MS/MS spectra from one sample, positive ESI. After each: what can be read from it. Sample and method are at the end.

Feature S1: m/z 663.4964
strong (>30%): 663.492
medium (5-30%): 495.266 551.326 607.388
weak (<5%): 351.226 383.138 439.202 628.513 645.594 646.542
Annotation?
The ion is C41H68NaO5+. Another ion of the same compound would help confirm this. Elutes at 7.5 min.

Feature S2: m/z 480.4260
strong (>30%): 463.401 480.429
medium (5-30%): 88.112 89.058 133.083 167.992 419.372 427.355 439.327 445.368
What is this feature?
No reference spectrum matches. Formula candidates: C30H55N3Na+ 0.73. Top candidate: [M+Na]+ of C30H55N3. Under C30H55N3Na+: assigned ions: 463.401 C30H52N2Na+, 88.112 C5H14N+. Neutral losses: NH3 to 463.401. Elutes at 3.6 min.

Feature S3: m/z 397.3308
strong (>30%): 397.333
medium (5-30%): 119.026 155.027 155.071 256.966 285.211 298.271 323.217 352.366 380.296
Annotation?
Best ion formula, uncertain: C24H45O4+. Elutes at 5.0 min.

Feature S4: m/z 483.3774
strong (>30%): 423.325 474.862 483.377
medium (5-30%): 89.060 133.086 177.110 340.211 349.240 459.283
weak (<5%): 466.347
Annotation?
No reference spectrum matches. No confident formula. By mass alone: 133.086 C6H13O3+, 89.060 C4H9O2+. Elutes at 3.8 min.

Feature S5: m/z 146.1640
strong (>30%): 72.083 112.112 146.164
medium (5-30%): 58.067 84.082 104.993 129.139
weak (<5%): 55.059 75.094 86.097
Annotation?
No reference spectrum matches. No confident formula. By mass alone: 129.139 C7H17N2+. Elutes at 4.6 min.

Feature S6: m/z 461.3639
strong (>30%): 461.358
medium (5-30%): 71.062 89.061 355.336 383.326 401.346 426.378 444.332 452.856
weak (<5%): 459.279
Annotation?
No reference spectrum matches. No confident formula. Elutes at 3.9 min.

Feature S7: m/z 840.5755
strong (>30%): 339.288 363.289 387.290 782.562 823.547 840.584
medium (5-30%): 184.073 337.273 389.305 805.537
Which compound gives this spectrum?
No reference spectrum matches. No confident formula. Neutral losses: NH3 to 823.547, H2O + NH3 to 805.537. Elutes at 5.7 min.

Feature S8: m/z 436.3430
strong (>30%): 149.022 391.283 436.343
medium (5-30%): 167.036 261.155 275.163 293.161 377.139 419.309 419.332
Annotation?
Best ion formula, uncertain: C26H46NO4+. The call may need more than this one scan. Elutes at 5.0 min.
Candidates for C26H42O4 [M+NH4]+, with the chance of each: 0.21 Diisononyl phthalate, CC(C)CCCCCCOC(=O)c1ccccc1C(=O)OCCCCCCC(C)C; 0.09 Dinonyl phthalate, CCCCCCCCCOC(=O)c1ccccc1C(=O)OCCCCCCCCC; 0.07 Octyl decyl phthalate, CCCCCCCCCCOC(=O)c1ccccc1C(=O)OCCCCCCCC; 0.63 other
Peaks: m/z 436.343 precursor; m/z 391.283 C24H39O4+ (loss of C2H7N); m/z 149.022 C8H5O3+

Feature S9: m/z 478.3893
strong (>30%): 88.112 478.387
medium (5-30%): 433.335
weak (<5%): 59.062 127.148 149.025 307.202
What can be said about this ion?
Best ion formula, uncertain: C29H52NO4+. The call may need more than this one scan. Elutes at 5.0 min.
Peaks: m/z 478.387 precursor; m/z 88.112 C5H14N+

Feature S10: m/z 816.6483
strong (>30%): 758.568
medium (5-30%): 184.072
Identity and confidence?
Likely formula C46H90NO8P ([M+H]+, ion C46H91NO8P+). Elutes at 6.2 min.
Peaks: m/z 758.568 C42H81NO8P+ (loss of C4H10); m/z 184.072 C5H15NO4P+

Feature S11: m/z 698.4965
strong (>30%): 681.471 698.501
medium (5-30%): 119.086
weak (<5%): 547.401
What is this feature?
Best ion formula, uncertain: C42H68NO7+. Elutes at 6.1 min.
Candidates for C42H64O7 [M+NH4]+, with the chance of each: 0.14 CCCCCCCCCCCCCCCCCC(=O)OCC(O)C1OC(c2ccc(C)c(C)c2)OC2COC(c3ccc(C)c(C)c3)OC21; 0.86 other
Peaks: m/z 698.501 precursor; m/z 681.471 C42H65O7+ (loss of NH3); m/z 119.086 C9H11+

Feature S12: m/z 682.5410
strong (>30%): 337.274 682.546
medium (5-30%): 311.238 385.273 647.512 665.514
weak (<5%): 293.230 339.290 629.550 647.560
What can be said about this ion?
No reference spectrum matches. No confident formula. Neutral losses: NH3 to 665.514. Elutes at 7.3 min.

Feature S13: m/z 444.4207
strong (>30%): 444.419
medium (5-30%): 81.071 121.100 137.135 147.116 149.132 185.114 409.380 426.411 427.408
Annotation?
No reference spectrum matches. No confident formula. Neutral losses: H2O to 426.411. By mass alone: 147.116 C11H15+, 81.071 C6H9+. Elutes at 6.2 min.

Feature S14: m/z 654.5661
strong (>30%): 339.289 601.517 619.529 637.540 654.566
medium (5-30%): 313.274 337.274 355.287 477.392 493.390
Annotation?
Likely formula C39H72O6 ([M+NH4]+, ion C39H76NO6+). Elutes at 6.9 min.
Peaks: m/z 654.566 precursor; m/z 637.540 C39H73O6+ (loss of NH3); m/z 619.529 C39H71O5+ (loss of H2O + NH3); m/z 601.517 C39H69O4+ (loss of 2 H2O + NH3); m/z 355.287 C24H37NO+•; m/z 339.289 C21H39O3+; m/z 337.274 C21H37O3+; m/z 313.274 C19H37O3+

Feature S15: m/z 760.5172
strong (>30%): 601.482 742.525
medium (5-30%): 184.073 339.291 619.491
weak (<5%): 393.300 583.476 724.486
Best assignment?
Best ion formula, uncertain: C40H75NO10P+. Elutes at 4.4 min.

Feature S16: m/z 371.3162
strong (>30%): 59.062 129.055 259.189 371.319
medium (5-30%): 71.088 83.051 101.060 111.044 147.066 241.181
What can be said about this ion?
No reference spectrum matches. No confident formula. By mass alone: 129.055 C6H9O3+, 101.060 C5H9O2+. Elutes at 3.7 min.

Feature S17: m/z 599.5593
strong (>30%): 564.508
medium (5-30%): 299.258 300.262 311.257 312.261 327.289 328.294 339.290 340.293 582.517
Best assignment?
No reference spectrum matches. Formula candidates: C37H75O5+ 0.32. Elutes at 7.7 min.

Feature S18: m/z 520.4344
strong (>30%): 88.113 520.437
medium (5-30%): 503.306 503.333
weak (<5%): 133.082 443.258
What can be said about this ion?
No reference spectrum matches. Formula candidates: C32H58NO4+ 0.19. By mass alone: 88.113 C5H14N+. Elutes at 5.1 min.

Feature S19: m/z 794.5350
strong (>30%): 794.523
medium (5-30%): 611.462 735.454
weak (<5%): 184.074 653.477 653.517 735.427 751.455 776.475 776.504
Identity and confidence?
Best ion formula, uncertain: C42H78NNaO9P+. Class: Glycerophospholipids. Elutes at 4.4 min.
Peaks: m/z 794.523 precursor; m/z 735.454 C39H69NaO9P+ (loss of C3H9N)

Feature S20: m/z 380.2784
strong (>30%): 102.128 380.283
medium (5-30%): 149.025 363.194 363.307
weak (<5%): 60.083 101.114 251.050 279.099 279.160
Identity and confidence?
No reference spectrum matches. Formula candidates: C22H38NO4+ 0.37. By mass alone: 102.128 C6H16N+. Elutes at 4.4 min.

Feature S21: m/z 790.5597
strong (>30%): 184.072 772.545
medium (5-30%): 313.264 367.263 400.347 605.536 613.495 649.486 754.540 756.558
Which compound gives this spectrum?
Best ion formula, uncertain: C42H81NO10P+. Elutes at 4.3 min.
Peaks: m/z 772.545 C42H79NO9P+ (loss of H2O); m/z 754.540 C42H77NO8P+ (loss of 2 H2O); m/z 613.495 C36H70O5P+; m/z 605.536 C35H73O7+; m/z 367.263 C25H35O2+; m/z 184.072 C5H15NO4P+

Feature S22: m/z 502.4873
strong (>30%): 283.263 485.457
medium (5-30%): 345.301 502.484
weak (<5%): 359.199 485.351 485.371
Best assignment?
Likely formula C30H60O4 ([M+NH4]+, ion C30H64NO4+). Some main peaks are unassigned, so the spectrum may be mixed. Elutes at 7.5 min.

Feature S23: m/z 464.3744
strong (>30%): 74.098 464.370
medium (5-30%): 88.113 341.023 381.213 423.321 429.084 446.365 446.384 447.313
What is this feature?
Best ion formula, uncertain: C28H50NO4+. Elutes at 3.5 min.

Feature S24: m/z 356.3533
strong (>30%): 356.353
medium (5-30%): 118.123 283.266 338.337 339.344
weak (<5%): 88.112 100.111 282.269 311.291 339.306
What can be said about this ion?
Likely formula C22H45NO2 ([M+H]+, ion C22H46NO2+). Elutes at 3.8 min.

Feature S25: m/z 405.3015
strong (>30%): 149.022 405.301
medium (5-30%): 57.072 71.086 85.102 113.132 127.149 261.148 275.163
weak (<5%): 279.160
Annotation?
The ion is C25H41O4+. Elutes at 4.4 min.

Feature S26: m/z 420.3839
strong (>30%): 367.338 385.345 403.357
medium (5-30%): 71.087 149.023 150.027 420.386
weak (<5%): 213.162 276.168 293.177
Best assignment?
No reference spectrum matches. No confident formula. Neutral losses: NH3 to 403.357, H2O + NH3 to 385.345. Elutes at 4.5 min.

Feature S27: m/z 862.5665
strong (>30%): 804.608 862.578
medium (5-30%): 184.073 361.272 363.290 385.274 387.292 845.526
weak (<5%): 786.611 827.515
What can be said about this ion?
Best ion formula, uncertain: C48H81NO10P+. Elutes at 5.2 min.

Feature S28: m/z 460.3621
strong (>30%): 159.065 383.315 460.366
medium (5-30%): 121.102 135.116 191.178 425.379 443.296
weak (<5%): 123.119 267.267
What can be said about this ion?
Best ion formula, uncertain: C25H50NO6+. Elutes at 4.7 min.
Peaks: m/z 460.366 precursor; m/z 383.315 C23H43O4+ (loss of C2H7NO2); m/z 267.267 C18H35O+; m/z 159.065 C7H11O4+; m/z 135.116 C10H15+; m/z 121.102 C9H13+

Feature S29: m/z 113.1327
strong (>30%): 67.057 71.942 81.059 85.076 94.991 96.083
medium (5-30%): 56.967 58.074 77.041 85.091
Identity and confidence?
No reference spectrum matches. No confident formula. Elutes at 4.1 min.

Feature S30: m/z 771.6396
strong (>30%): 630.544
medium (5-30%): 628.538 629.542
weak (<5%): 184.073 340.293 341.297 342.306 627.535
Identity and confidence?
Tentatively the lipid SM 39:2;O2 (C44H87N2O6P, [M+H]+). Elutes at 6.9 min.
Peaks: m/z 184.073 C5H15NO4P+

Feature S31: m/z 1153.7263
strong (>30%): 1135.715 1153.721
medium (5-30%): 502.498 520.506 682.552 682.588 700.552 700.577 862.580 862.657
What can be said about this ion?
Likely formula C57H104N2O21 ([M+H]+, ion C57H105N2O21+). Elutes at 5.0 min.
Candidates for C57H104N2O21 [M+H]+, with the chance of each: 0.39 GM3 d18:1/16:0, CCCCCCCCCCCCCC=CC(O)C(COC1OC(CO)C(OC2OC(CO)C(O)C(OC3(C(=O)O)CC(O)C(NC(C)=O)C(C(O)C(O)CO)O3)C2O)C(O)C1O)NC(=O)CCCCCCCCCCCCCCC; 0.05 GM3 d20:1/14:0, CCCCCCCCCCCCCCCC=CC(O)C(COC1OC(CO)C(OC2OC(CO)C(O)C(OC3(C(=O)O)CC(O)C(NC(C)=O)C(C(O)C(O)CO)O3)C2O)C(O)C1O)NC(=O)CCCCCCCCCCCCC; 0.56 other
Peaks: m/z 1153.721 precursor; m/z 1135.715 C57H103N2O20+ (loss of H2O); m/z 700.577 C43H76N2O5+•; m/z 700.552 C43H74NO6+; m/z 502.498 C34H64NO+

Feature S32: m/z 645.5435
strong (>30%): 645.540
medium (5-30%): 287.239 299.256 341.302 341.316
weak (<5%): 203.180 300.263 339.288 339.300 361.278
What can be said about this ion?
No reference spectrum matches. No confident formula. Elutes at 7.0 min.

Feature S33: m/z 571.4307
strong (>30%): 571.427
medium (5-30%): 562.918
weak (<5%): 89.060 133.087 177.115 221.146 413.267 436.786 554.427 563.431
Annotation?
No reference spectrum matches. No confident formula. By mass alone: 133.087 C6H13O3+, 89.060 C4H9O2+. Commonly read as 89.060 (polyethylene glycol unit), though other structures fit. Elutes at 3.7 min.

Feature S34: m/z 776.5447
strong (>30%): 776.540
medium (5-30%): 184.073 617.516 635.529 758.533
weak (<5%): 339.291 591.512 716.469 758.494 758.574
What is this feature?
Best ion formula, uncertain: C41H79NO10P+. Elutes at 3.9 min.
Peaks: m/z 776.540 precursor; m/z 758.533 C41H77NO9P+ (loss of H2O); m/z 617.516 C39H69O5+; m/z 591.512 C34H72O5P+; m/z 184.073 C5H15NO4P+

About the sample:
Source: Homo sapiens
Medium: delipidated serum DMEM
Strain: HuH-7_Lok
Treatment: BSA-oleate
Material: HuH-7_Lok liver cell line cells
Genotype: vector control
Dose: 200 µM oleate for 24 h
Study: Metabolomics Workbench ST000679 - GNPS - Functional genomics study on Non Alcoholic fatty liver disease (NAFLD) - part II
Tags: Metabolomics Workbench, ST000679, MS analysis
MassIVE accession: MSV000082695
